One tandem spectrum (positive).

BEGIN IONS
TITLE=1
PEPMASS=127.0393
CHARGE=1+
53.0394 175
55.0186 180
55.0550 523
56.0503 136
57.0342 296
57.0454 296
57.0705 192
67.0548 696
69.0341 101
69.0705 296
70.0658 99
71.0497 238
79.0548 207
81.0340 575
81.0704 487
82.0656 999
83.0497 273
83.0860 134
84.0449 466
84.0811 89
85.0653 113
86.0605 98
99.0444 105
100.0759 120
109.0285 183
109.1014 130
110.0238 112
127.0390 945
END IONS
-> The ion is C6H7O3+. RT 5 s.

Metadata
Organism: Mus musculus
MS platform: Q Exactive Plus
Preparation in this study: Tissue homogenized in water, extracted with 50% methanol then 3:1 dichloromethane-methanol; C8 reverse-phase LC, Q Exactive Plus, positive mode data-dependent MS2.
Sample: health: acute Chagas disease (T. cruzi infected); time: 10 days of treatment; intestine segment position: C; treatment: carnitine; material: large intestine tissue
Study: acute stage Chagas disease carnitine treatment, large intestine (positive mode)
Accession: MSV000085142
